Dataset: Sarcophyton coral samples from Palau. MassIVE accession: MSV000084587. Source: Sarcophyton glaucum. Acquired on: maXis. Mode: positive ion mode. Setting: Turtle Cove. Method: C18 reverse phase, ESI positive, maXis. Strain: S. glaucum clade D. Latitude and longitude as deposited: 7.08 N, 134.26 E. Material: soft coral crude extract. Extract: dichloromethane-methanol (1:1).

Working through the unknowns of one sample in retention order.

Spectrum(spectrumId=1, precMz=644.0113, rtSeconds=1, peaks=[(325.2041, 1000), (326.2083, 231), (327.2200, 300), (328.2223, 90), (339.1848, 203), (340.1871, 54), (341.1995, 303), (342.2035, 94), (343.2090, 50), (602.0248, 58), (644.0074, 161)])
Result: Reads as inorganic or metal-containing ion. A better scan would help confirm this.

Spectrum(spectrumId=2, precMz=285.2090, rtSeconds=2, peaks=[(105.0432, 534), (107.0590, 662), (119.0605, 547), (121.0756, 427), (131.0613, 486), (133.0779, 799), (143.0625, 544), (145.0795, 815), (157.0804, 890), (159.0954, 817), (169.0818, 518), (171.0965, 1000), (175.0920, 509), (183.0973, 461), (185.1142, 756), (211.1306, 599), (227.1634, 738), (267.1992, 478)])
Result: Low-mass fragments fit 119.0605 C7H7N2+.

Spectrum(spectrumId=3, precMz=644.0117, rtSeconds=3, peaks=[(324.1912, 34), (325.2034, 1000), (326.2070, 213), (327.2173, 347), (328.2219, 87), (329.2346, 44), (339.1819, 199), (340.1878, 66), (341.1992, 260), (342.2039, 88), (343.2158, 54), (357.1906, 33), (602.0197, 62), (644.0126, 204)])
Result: Reads as inorganic or metal-containing ion. A better scan would help confirm this.

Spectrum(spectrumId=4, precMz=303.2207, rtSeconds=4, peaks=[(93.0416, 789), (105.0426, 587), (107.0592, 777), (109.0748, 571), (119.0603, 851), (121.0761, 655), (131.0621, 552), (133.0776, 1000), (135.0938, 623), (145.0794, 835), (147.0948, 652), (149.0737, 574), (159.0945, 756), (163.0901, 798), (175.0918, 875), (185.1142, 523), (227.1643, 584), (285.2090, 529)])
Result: Mass differences fit H2O to 285.2090.

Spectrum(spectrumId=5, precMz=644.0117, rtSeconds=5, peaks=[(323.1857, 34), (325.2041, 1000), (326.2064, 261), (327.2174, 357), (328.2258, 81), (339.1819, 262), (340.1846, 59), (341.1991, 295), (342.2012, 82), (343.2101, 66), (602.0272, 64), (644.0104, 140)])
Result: Reads as inorganic or metal-containing ion. A better scan would help confirm this.

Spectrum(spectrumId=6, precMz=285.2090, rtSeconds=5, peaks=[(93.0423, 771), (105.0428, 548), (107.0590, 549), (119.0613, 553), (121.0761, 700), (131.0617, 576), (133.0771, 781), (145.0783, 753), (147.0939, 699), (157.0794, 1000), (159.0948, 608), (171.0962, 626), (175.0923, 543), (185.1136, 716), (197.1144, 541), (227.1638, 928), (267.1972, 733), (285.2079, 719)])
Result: Mass differences fit H2O to 267.1972.

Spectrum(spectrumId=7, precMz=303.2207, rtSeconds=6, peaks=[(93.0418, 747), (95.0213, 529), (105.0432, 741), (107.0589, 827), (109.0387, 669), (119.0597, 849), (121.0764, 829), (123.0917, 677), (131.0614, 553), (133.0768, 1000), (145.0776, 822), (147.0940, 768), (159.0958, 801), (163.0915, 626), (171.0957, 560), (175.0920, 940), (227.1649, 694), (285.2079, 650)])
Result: Unassigned.

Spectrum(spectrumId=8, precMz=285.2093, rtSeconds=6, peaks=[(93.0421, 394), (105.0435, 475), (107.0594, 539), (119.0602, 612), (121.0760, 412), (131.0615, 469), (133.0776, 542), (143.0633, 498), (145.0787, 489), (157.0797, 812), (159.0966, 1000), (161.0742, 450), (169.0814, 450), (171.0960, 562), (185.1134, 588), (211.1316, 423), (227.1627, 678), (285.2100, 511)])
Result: No confident match or formula.

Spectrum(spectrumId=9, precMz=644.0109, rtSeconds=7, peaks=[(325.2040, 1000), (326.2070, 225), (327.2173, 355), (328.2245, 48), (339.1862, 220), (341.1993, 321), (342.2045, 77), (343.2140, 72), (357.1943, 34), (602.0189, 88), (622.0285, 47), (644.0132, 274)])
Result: Reads as inorganic or metal-containing ion. A better scan would help confirm this.

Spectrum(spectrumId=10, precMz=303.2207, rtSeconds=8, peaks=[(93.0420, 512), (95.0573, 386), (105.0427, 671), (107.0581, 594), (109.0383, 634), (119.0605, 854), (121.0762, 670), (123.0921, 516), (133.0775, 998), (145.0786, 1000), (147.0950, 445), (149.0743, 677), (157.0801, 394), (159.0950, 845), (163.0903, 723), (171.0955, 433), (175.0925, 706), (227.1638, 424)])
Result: Not annotated.

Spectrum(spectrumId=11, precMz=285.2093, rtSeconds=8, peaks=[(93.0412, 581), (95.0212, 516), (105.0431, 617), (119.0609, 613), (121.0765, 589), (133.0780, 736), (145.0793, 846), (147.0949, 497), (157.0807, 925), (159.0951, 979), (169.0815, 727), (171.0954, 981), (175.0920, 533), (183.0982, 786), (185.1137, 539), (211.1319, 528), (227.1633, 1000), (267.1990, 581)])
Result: Mass differences fit H2O to 267.1990. Low-mass fragments fit 119.0609 C7H7N2+.

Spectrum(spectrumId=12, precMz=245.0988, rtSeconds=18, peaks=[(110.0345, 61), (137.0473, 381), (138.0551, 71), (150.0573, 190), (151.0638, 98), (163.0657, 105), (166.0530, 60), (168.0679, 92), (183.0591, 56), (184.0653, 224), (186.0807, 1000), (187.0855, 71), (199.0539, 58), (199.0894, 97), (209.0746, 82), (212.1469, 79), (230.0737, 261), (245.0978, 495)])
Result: Low-mass fragments fit 110.0345 C4H4N3O+.

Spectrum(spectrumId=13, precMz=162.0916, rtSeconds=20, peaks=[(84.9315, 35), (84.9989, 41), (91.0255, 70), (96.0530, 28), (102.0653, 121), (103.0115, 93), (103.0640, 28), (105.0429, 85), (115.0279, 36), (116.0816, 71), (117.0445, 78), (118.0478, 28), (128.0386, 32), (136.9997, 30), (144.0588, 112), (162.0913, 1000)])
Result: Best ion formula, uncertain: C10H12NO+.

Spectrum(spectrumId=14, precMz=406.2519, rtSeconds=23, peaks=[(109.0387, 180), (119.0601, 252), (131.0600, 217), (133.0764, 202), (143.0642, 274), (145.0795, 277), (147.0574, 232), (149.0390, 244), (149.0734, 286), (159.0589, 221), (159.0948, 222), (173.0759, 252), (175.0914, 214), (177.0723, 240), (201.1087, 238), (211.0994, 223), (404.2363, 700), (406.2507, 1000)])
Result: Low-mass fragments fit 119.0601 C7H7N2+.

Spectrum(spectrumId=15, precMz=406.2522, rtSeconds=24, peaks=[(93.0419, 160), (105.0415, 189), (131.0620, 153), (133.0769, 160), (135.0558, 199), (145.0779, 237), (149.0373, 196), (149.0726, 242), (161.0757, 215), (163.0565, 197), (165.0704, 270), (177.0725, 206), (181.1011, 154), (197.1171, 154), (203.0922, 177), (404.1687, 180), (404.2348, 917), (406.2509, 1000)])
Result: Low-mass fragments fit 165.0704 C13H9+.

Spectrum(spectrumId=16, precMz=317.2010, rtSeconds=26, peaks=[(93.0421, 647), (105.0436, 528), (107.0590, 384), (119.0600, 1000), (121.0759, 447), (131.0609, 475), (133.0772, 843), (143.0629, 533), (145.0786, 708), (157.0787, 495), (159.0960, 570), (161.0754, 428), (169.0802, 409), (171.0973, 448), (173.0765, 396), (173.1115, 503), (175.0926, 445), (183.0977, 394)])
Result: Low-mass fragments fit 119.0600 C7H7N2+.

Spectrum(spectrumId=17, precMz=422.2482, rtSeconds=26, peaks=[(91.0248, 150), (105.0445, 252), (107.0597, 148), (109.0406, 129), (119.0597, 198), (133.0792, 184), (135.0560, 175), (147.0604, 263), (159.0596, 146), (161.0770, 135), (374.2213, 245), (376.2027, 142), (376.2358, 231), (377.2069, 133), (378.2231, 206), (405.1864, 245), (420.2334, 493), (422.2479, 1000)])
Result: Low-mass fragments fit 105.0445 C6H5N2+.

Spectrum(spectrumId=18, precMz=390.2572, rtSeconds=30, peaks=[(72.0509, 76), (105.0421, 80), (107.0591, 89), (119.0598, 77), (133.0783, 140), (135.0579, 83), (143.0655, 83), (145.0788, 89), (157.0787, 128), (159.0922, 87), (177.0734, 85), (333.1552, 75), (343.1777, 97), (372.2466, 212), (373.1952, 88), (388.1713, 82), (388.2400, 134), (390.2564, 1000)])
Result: Mass differences fit H2O to 372.2466.

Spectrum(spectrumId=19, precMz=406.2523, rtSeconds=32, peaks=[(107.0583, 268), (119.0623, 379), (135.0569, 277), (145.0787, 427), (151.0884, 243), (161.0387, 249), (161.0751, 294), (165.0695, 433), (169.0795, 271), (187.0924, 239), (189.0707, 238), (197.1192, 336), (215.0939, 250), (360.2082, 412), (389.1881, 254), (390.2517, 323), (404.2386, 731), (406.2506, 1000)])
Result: Not annotated.

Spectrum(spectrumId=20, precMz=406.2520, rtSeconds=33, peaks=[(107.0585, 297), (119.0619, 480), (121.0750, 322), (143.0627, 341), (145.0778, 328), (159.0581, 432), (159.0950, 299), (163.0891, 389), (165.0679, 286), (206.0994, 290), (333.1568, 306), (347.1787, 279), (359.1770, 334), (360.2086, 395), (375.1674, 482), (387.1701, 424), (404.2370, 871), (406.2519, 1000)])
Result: Mass differences fit C2H6O to 360.2086, C3H9N to 347.1787.

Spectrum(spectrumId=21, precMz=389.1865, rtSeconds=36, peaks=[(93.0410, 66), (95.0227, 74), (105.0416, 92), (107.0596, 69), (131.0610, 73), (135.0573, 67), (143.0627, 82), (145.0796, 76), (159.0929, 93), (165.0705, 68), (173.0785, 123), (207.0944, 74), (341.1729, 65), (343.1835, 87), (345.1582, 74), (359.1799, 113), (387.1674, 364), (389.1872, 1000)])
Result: Best ion formula, uncertain: C24H25N2O3+. Possibly formed in the source.

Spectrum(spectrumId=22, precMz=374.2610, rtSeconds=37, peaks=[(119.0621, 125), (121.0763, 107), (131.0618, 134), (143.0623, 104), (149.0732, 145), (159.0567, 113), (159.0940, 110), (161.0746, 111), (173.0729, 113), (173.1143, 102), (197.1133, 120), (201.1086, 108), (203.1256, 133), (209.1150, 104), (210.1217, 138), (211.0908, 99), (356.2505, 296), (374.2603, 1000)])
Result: Mass differences fit H2O to 356.2505.

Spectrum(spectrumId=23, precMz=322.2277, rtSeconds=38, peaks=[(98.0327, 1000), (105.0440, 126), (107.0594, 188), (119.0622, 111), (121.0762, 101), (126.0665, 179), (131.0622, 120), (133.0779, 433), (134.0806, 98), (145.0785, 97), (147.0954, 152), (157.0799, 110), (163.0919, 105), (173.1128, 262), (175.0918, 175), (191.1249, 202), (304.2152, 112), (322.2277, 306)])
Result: No confident match or formula.

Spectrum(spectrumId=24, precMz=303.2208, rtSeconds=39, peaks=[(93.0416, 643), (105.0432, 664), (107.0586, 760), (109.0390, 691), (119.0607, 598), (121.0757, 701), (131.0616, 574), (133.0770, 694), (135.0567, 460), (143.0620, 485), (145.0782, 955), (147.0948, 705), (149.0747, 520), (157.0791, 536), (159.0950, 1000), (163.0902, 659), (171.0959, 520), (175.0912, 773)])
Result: Unassigned.

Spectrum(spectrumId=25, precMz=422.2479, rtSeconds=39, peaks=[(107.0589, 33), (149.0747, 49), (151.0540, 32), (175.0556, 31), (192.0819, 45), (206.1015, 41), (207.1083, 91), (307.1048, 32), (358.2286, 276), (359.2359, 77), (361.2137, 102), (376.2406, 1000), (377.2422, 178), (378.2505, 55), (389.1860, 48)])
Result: Mass differences fit CH2O2 to 376.2406. Tentative formulas, best first: C22H36N3O3S+ (score 0.74, explains 59%). Top candidate: [M+H]+ of C22H35N3O3S. Assuming C22H36N3O3S+: fragment formulas: 376.2406 C21H34N3OS+, 149.0747 C5H13N2OS+.
